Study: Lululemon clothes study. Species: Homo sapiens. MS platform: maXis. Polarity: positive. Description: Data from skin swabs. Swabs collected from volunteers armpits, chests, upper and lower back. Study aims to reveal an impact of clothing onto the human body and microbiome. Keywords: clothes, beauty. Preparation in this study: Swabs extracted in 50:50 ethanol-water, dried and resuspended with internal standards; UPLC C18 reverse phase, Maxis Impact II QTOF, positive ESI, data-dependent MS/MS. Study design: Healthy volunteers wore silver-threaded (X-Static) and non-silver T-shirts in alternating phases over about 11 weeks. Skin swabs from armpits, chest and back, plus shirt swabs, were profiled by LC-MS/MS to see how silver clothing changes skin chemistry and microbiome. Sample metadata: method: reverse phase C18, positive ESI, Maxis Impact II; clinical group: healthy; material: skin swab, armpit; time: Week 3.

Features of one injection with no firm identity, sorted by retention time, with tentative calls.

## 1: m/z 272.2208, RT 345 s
{"peakList": [[83.080, 7], [90.055, 100, "C3H8NO2+ (C12H22O lost)"], [91.058, 6], [93.068, 8], [95.084, 10, "C7H11+ (C8H19NO3 lost)"], [96.089, 6], [109.094, 9], [110.102, 7], [123.084, 7], [123.117, 8, "C9H15+ (C6H15NO3 lost)"], [141.117, 8], [143.073, 10], [149.139, 8], [157.120, 7], [163.148, 8, "C12H19+ (C3H11NO3 lost)"], [163.184, 5], [163.851, 7], [169.121, 10, "C10H17O2+ (C5H13NO lost)"], [173.133, 5, "C13H17+ (C2H13NO3 lost)"], [183.175, 15, "C12H23O+ (C3H7NO2 lost)"], [184.175, 6], [199.171, 7, "C12H23O2+ (C3H7NO lost)"], [213.172, 5], [218.182, 6], [226.184, 7], [227.195, 4], [237.214, 8], [245.200, 13], [254.155, 10], [255.198, 9, "C15H27O3+ (NH3 lost)"], [255.226, 4], [256.230, 6], [257.168, 5], [257.212, 6], [262.145, 10], [272.220, 63, "C15H30NO3+ (precursor)"]]}
Annotation: C15H30NO3+; most likely C15H29NO3 as [M+H]+. No structure assigned. Class: Carboxylic acids and derivatives. (p = 0.79)

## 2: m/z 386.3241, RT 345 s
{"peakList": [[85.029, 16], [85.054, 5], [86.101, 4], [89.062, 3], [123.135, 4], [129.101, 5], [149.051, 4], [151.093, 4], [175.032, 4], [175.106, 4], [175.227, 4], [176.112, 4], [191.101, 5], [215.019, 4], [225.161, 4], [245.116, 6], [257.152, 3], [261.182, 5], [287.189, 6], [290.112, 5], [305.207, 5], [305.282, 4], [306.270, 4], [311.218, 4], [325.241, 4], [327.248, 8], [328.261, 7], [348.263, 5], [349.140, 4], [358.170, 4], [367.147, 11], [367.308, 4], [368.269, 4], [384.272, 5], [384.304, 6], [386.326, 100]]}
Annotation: Tentative composition C22H44NO4+. This scan alone may not settle the call.

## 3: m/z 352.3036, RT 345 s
{"peakList": [[85.096, 6], [89.060, 15], [133.086, 20], [134.088, 9], [136.088, 16], [141.164, 11, "C10H21+"], [142.134, 12], [165.095, 10], [167.109, 6], [175.143, 6], [189.116, 11], [189.160, 11], [191.112, 11], [195.122, 45, "C8H19O5+ (C10H23N lost)"], [196.122, 8], [207.144, 16], [225.149, 8], [229.168, 14], [243.218, 16], [252.128, 9], [253.210, 10], [257.088, 10], [261.072, 9], [263.090, 15], [266.035, 8], [312.185, 9], [313.185, 10], [317.201, 7], [317.244, 5], [319.191, 10], [331.188, 13], [335.162, 6], [335.278, 100, "C18H39O5+ (NH3 lost)"], [335.333, 7], [336.283, 19], [342.769, 6]]}
Annotation: Tentative composition C18H42NO5+. (p = 0.58).
Candidates for C18H38O5 [M+NH4]+, with the chance of each: 0.44 2-[2-[2-(2-decoxyethoxy)ethoxy]ethoxy]ethanol, CCCCCCCCCCOCCOCCOCCOCCO | 0.56 none of these
